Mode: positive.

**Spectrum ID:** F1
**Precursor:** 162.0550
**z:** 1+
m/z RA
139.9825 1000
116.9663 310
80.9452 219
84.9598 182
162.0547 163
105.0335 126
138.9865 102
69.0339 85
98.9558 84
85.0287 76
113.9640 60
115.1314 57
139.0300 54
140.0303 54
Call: Fragment formulas: 105.0335 C7H5O+, 69.0339 C4H5O+. Tentative composition C9H8NO2+. Much of the strong signal is not assigned to this ion. Retention 2.1 min.

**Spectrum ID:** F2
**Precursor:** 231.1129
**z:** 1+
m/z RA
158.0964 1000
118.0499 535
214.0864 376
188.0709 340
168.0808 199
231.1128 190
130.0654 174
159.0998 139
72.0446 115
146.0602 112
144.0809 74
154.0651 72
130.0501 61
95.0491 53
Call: Peaks explained: 214.0864 C13H12NO2+, 158.0964 C11H12N+. [M+H]+ of C13H14N2O2; best candidate, uncertain: Tetrahydroharman-3-carboxylic acid, CC1NC(C(=O)O)Cc2c1[nH]c1ccccc21. Retention 2.1 min.
Candidates for C13H14N2O2 [M+H]+, with the chance of each: Tetrahydroharman-3-carboxylic acid, CC1NC(C(=O)O)Cc2c1[nH]c1ccccc21 53%; none of these 47%

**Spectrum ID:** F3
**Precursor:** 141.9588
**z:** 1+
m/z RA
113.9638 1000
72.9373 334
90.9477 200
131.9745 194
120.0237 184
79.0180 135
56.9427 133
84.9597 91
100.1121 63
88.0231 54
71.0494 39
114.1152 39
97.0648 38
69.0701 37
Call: Reads as inorganic or metal-containing ion. Retention 2.1 min.

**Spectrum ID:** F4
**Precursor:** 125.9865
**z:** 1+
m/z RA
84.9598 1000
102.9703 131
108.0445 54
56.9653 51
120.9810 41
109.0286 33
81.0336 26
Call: Likely calcium adduct ion: CaC3H4NO2+. Retention 2.1 min.

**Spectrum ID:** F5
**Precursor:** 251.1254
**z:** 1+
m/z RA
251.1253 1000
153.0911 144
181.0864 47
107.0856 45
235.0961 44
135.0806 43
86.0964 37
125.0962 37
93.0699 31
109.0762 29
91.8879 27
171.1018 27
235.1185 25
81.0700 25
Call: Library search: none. No confident formula. Low-mass fragments fit 171.1018 C9H15O3+, 153.0911 C9H13O2+, 125.0962 C8H13O+, 109.0762 C6H9N2+, 107.0856 C8H11+, 93.0699 C7H9+, 86.0964 C5H12N+, 81.0700 C6H9+. Retention 2.1 min.

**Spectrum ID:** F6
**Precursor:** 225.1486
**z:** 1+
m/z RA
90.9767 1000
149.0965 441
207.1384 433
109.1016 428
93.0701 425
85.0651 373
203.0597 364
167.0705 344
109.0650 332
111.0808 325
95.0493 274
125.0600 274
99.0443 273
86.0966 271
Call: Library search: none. No confident formula. Mass differences fit H2O to 207.1384. Low-mass fragments fit 167.0705 C9H11O3+, 149.0965 C10H13O+, 111.0808 C7H11O+, 109.1016 C8H13+, 109.0650 C7H9O+, 95.0493 C6H7O+, 93.0701 C7H9+, 85.0651 C5H9O+. Retention 2.1 min.

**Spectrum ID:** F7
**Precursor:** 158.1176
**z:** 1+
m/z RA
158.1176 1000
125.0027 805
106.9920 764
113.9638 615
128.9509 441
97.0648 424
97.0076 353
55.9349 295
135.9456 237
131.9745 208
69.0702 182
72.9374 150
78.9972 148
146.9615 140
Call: Main product ions: 97.0648 C6H9O+, 69.0702 C5H9+. Composition C8H16NO2+; not identified further. Much of the strong signal is not assigned to this ion. Retention 2.1 min.

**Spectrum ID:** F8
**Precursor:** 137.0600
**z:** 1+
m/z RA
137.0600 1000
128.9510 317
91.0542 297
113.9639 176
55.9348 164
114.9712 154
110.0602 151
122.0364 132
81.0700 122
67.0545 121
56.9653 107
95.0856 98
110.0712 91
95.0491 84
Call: Composition C8H9O2+; not identified further. This scan alone may not settle the call. Retention 2.2 min.

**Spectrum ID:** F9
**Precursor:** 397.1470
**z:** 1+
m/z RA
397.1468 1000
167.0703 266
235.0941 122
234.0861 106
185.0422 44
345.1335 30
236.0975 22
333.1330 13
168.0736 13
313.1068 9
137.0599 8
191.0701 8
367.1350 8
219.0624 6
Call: Peaks explained: 235.0941 C11H16NaO4+, 167.0703 C9H11O3+. Tentatively Dihydrosyringin, COc1cc(CCCO)cc(OC)c1OC1OC(CO)C(O)C(O)C1O or a related isomer (C17H26O9, [M+Na]+). Retention 2.2 min.
Candidates for C17H26O9 [M+Na]+, with the chance of each: Dihydrosyringin, COc1cc(CCCO)cc(OC)c1OC1OC(CO)C(O)C(O)C1O 41%; none of these 59%

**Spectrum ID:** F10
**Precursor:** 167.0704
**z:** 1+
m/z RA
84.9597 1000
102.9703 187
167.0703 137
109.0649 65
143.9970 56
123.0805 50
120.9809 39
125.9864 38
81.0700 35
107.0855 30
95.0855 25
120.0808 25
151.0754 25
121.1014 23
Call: Fragment formulas: 123.0805 C8H11O+, 109.0649 C7H9O+. Composition C9H11O3+; not identified further. Possibly formed in the source. Much of the strong signal is not assigned to this ion. Retention 2.2 min.

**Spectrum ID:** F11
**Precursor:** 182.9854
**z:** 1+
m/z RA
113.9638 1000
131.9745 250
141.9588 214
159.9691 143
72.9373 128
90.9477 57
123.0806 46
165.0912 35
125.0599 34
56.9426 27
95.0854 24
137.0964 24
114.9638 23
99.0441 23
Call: Reads as inorganic or metal-containing ion. Retention 2.2 min.

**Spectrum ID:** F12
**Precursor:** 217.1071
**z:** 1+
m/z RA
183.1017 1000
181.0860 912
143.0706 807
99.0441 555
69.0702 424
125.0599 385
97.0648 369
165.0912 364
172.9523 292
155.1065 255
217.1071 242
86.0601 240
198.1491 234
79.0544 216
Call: Main product ions: 181.0860 C10H13O3+, 143.0706 C7H11O3+, 99.0441 C5H7O2+. Composition C10H17O5+; not identified further. Retention 2.2 min.

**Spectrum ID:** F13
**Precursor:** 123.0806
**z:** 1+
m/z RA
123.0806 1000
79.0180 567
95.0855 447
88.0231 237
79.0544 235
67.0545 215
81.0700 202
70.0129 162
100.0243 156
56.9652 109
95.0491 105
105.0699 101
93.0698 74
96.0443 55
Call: Fragment formulas: 95.0855 C7H11+, 79.0544 C6H7+, 79.0180 C5H3O+. Likely formula C8H10O ([M+H]+, ion C8H11O+). Retention 2.2 min.

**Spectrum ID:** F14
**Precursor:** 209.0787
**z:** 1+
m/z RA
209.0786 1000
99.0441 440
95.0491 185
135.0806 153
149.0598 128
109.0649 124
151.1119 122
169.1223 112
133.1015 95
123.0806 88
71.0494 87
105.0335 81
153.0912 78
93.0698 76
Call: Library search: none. No confident formula. Low-mass fragments fit 153.0912 C9H13O2+, 123.0806 C8H11O+, 109.0649 C7H9O+, 99.0441 C5H7O2+, 95.0491 C6H7O+, 93.0698 C7H9+, 71.0494 C4H7O+. Retention 2.2 min.

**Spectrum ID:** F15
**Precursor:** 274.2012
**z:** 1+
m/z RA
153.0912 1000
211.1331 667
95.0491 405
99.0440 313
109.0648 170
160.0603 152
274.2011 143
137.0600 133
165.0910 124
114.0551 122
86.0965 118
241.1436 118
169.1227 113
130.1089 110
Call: Fragments: 211.1331 C12H19O3+, 95.0491 C6H7O+. Tentative composition C14H28NO4+. Retention 2.3 min.

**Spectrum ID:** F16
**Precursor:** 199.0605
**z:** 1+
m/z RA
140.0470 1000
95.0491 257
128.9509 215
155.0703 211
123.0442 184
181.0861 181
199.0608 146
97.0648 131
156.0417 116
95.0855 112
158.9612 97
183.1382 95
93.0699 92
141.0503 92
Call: Main product ions: 155.0703 C8H11O3+, 95.0491 C6H7O+. Tentatively Syringic acid, COc1cc(C(=O)O)cc(OC)c1O or a related isomer (C9H10O5, [M+H]+). Retention 2.3 min.
Candidates for C9H10O5 [M+H]+, with the chance of each: Syringic acid, COc1cc(C(=O)O)cc(OC)c1O 21%; 3-Hydroxy-4,5-dimethoxybenzoic acid, COc1cc(C(=O)O)cc(O)c1OC 12%; none of these 67%

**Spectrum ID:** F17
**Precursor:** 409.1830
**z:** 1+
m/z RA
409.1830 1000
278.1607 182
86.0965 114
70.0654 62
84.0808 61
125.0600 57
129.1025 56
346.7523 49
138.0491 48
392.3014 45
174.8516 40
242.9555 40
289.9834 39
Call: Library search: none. Formula candidates: C17H25N6O6+ (58% of fragment height). Low-mass fragments fit 129.1025 C6H13N2O+, 125.0600 C7H9O2+, 86.0965 C5H12N+, 84.0808 C5H10N+, 70.0654 C4H8N+. Retention 2.3 min.

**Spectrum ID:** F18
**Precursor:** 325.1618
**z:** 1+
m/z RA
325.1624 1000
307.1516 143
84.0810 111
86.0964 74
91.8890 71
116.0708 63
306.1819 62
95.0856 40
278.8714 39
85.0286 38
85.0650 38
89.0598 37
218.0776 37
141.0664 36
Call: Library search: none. No confident formula. Mass differences fit H2O to 307.1516. Low-mass fragments fit 116.0708 C5H10NO2+, 95.0856 C7H11+, 89.0598 C4H9O2+, 86.0964 C5H12N+, 85.0650 C5H9O+, 85.0286 C4H5O2+, 84.0810 C5H10N+. Retention 2.3 min.

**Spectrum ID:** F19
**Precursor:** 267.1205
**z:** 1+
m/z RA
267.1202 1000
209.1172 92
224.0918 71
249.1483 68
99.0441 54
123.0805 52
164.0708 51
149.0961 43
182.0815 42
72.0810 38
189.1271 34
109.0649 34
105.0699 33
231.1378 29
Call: Likely formula C12H20O5 ([M+Na]+, ion C12H20NaO5+). This scan alone may not settle the call. Retention 2.3 min.

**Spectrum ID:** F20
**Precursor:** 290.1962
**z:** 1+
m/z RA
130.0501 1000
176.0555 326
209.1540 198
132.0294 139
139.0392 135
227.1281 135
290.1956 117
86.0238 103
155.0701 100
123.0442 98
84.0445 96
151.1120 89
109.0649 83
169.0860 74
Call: Assigned ions: 176.0555 C6H10NO5+, 130.0501 C5H8NO3+. Tentative composition C14H28NO5+. Retention 2.3 min.

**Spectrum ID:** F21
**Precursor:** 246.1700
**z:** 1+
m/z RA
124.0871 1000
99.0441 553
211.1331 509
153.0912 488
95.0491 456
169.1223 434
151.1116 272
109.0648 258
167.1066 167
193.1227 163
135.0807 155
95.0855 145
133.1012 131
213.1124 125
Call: Peaks explained: 211.1331 C12H19O3+, 153.0912 C9H13O2+, 99.0441 C5H7O2+. Likely formula C12H20O4 ([M+NH4]+, ion C12H24NO4+). Retention 2.4 min.

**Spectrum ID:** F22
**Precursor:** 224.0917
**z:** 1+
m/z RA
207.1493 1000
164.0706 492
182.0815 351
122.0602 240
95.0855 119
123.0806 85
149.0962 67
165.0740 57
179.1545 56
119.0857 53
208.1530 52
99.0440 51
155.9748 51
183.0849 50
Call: Fragments: 182.0815 C9H12NO3+, 164.0706 C9H10NO2+, 122.0602 C7H8NO+, 95.0855 C7H11+. Likely formula C11H13NO4 ([M+H]+, ion C11H14NO4+). Retention 2.4 min.

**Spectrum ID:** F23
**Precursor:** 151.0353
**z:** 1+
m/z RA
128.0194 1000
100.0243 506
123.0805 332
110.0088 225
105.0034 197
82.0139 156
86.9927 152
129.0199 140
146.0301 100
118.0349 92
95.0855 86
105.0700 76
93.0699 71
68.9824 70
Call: Likely magnesium adduct ion: MgC5H7N2O2+. Retention 2.4 min.

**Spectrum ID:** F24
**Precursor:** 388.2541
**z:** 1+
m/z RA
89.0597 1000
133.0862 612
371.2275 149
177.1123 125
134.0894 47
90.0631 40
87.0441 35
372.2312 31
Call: Fragment formulas: 371.2275 C16H35O9+, 133.0862 C6H13O3+, 89.0597 C4H9O2+. Likely Octaethylene glycol, OCCOCCOCCOCCOCCOCCOCCOCCO (C16H34O9, [M+NH4]+). Retention 2.4 min.
Candidates for C16H34O9 [M+NH4]+, with the chance of each: Octaethylene glycol, OCCOCCOCCOCCOCCOCCOCCOCCO 90%; none of these 10%

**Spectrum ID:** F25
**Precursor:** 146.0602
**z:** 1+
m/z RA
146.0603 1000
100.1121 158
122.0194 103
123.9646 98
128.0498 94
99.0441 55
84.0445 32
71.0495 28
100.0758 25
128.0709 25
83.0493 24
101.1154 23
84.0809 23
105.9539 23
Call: Tentative composition C9H8NO+. Retention 2.4 min.

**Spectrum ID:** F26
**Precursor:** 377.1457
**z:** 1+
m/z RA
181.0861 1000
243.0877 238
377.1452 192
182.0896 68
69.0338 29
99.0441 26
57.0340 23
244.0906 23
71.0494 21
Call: Peaks explained: 243.0877 C12H11N4O2+, 181.0861 C10H13O3+. Likely Riboflavin, Cc1cc2nc3c(=O)[nH]c(=O)nc-3n(CC(O)C(O)C(O)CO)c2cc1C (C17H20N4O6, [M+H]+). Likely class: Pteridines and derivatives. Retention 2.4 min.
Candidates for C17H20N4O6 [M+H]+, with the chance of each: Riboflavin, Cc1cc2nc3c(=O)[nH]c(=O)nc-3n(CC(O)C(O)C(O)CO)c2cc1C 70%; Cc1cc2nc3[nH]c(=O)n(CC(O)C(O)C(O)CO)c(=O)c3nc2cc1C 11%; Cc1cc2nc(-c3nnco3)c(=O)n(CC(O)C(O)C(O)CO)c2cc1C 7%; Cc1cccc2c1nc1c(=O)n(C)c(=O)nc-1n2CC(O)C(O)C(O)CO 4%; none of these 8%

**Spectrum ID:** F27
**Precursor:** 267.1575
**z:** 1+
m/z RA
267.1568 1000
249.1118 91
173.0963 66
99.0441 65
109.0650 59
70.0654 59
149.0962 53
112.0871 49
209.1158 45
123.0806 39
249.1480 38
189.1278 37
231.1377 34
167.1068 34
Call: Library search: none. No confident formula. Mass differences fit H2O to 249.1480, 2 H2O to 231.1377. Low-mass fragments fit 167.1068 C10H15O2+, 149.0962 C10H13O+, 123.0806 C8H11O+, 112.0871 C5H10N3+, 109.0650 C7H9O+, 99.0441 C5H7O2+, 70.0654 C4H8N+. Retention 2.5 min.

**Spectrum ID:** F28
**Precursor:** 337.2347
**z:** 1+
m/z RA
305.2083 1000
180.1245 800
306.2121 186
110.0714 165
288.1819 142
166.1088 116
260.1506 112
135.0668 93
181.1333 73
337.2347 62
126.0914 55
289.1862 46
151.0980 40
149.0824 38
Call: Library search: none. Formula candidates: C16H29N6O2+ (79% of fragment height). Mass differences fit CH4O to 305.2083. Low-mass fragments fit 166.1088 C7H12N5+, 135.0668 C6H7N4+, 126.0914 C7H12NO+, 110.0714 C5H8N3+. Retention 2.5 min.

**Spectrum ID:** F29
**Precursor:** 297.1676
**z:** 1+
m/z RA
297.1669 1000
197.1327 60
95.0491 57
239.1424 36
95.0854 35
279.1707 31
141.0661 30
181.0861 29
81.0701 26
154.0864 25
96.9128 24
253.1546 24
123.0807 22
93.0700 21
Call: Tentative composition C14H26NaO5+. This spectrum alone may not be enough to confirm it. Retention 2.5 min.

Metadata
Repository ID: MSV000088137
